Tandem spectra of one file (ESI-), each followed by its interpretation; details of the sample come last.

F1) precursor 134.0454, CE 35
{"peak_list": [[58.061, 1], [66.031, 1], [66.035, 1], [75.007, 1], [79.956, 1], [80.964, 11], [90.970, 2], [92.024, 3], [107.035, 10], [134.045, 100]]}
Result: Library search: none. Formula: undetermined. Precursor loses HCN to 107.035. Fragments with one fitting formula: 66.035 C4H4N-. Eluted at 204 s.

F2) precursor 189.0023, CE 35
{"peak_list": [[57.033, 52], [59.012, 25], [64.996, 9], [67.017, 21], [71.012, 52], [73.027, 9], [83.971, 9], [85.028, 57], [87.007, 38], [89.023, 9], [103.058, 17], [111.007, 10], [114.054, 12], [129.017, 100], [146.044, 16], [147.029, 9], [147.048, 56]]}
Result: Best ion formula, uncertain: C6H5O7-. This scan alone may not settle the call. Some main peaks are unassigned, so the spectrum may be mixed. Eluted at 210 s.

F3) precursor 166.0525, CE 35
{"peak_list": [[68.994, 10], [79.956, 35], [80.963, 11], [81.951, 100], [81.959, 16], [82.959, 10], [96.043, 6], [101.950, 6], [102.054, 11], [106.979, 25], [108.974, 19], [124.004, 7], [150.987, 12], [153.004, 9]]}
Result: Reads as inorganic or metal-containing ion. Eluted at 211 s.

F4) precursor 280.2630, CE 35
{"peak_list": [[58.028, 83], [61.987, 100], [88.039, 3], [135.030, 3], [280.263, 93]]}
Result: Best ion formula, uncertain: C18H34NO-. This scan alone may not settle the call. Some main peaks are unassigned, so the spectrum may be mixed. Eluted at 214 s.

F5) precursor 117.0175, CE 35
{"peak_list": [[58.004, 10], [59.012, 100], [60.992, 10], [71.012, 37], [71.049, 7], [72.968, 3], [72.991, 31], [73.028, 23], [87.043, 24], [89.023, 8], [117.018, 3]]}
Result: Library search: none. Formula: undetermined. Precursor loses CO2 to 73.028, CH2O2 to 71.012. Eluted at 214 s.

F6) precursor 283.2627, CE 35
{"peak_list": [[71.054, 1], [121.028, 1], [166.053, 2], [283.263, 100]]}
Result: Best ion formula, uncertain: C18H35O2-. Eluted at 214 s.

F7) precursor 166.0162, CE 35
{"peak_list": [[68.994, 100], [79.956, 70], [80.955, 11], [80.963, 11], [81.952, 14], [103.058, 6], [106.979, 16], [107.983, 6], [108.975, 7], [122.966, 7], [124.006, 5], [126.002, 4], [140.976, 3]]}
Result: Reads as inorganic or metal-containing ion. Eluted at 217 s.

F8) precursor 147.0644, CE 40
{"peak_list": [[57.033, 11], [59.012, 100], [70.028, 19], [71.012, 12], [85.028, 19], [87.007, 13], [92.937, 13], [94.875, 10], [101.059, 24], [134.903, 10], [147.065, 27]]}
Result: Ion formula C6H11O4-; adduct and structure open. This scan alone may not settle the call. Some main peaks are unassigned, so the spectrum may be mixed. Eluted at 220 s.

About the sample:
Organism or sample type: Mus musculus
Instrument: Thermo Q Exactive Orbitrap
Material: fetal brain
Time: embryonic day 10
Health: normal pregnancy (euglycemic)
Genotype: wild type dam
Treatment: 13C-glucose infusion of dam for 3 hours
Sample: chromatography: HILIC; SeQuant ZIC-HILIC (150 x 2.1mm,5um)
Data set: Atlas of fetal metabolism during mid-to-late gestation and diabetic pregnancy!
